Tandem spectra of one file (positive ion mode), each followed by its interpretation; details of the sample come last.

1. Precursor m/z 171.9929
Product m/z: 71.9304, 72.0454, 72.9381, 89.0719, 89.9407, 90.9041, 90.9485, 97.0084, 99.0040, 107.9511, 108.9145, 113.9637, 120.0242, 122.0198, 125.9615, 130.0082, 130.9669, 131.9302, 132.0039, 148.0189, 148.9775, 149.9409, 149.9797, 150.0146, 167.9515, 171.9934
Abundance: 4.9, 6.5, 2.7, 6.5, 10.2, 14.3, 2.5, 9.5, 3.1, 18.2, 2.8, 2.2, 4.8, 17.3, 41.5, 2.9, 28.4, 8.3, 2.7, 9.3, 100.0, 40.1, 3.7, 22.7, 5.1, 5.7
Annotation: Reads as inorganic or metal-containing ion. Eluted at 14.9 min.

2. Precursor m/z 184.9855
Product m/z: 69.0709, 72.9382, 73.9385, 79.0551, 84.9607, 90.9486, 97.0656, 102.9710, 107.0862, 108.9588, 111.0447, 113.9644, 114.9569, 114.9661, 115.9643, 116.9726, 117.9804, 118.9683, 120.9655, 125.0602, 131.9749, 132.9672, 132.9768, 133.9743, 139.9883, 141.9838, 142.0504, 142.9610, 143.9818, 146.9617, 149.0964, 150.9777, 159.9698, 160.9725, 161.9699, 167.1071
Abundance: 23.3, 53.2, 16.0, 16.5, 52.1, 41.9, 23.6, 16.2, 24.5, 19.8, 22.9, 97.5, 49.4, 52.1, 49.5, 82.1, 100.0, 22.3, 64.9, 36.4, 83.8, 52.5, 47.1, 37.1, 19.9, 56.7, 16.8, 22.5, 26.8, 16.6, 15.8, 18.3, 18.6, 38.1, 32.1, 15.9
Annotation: Reads as inorganic or metal-containing ion. Eluted at 14.8 min.

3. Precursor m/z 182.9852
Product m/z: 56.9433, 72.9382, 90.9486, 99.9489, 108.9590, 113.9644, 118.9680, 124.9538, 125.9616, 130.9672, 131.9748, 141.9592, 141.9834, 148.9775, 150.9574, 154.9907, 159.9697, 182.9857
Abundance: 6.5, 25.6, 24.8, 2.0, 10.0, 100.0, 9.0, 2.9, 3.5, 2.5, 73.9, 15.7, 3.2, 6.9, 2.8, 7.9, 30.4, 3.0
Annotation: Reads as inorganic or metal-containing ion. Eluted at 14.8 min.

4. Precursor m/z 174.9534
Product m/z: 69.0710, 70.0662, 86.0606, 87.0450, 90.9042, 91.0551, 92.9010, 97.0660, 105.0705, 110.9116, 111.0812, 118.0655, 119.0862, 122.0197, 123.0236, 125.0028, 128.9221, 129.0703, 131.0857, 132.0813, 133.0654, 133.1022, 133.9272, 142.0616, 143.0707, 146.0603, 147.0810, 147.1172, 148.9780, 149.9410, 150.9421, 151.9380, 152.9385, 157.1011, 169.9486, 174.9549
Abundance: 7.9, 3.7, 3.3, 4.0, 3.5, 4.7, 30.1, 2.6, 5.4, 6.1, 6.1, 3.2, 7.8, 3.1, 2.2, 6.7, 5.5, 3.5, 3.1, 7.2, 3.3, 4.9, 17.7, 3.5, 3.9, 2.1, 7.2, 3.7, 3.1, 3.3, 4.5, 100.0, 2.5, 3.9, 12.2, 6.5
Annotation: Reads as inorganic or metal-containing ion. Eluted at 14.9 min.

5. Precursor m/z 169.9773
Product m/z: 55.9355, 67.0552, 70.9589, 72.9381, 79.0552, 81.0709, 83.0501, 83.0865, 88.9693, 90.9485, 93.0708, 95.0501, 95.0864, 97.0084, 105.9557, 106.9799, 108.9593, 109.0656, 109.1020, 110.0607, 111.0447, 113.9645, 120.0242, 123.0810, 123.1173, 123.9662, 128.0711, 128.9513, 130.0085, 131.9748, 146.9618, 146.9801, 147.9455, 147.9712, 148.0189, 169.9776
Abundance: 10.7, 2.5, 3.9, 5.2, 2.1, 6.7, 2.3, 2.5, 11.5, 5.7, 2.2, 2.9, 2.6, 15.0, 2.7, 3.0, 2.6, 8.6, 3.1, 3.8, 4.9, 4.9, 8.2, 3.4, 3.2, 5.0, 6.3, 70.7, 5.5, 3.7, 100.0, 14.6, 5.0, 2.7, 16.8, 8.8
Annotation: Reads as inorganic or metal-containing ion. Eluted at 14.8 min.

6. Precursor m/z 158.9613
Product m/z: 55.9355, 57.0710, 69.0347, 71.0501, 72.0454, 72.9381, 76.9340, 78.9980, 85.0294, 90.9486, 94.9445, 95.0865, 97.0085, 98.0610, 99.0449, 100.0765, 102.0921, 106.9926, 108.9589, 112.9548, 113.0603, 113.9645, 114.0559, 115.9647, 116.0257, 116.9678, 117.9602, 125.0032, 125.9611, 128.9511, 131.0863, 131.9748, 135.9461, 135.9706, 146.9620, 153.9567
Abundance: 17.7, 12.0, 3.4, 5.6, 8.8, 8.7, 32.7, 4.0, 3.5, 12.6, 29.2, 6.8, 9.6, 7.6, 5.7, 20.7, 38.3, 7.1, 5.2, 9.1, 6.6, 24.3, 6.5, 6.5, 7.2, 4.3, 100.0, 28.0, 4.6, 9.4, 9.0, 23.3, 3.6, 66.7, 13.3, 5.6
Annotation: Reads as inorganic or metal-containing ion. A better scan would help confirm this. Eluted at 14.9 min.

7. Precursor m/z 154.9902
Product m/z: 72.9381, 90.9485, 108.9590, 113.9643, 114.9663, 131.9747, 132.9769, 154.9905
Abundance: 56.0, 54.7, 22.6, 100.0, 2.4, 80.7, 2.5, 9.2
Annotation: Reads as inorganic or metal-containing ion. Eluted at 14.8 min.

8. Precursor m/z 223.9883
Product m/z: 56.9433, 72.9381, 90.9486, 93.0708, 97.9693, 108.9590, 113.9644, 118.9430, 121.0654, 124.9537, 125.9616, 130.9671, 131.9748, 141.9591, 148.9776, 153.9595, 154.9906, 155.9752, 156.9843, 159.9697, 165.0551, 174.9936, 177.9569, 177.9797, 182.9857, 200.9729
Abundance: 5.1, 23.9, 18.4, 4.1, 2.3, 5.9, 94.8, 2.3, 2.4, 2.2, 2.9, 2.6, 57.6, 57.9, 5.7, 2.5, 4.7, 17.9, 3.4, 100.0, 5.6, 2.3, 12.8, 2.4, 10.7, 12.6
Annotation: Reads as inorganic or metal-containing ion. Eluted at 14.8 min.

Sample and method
Listed for the study as a whole: Synechococcus, environmental samples
Acquired on: Q Exactive
This injection: material: marine DOM; method: Pos mode, MS2
Project: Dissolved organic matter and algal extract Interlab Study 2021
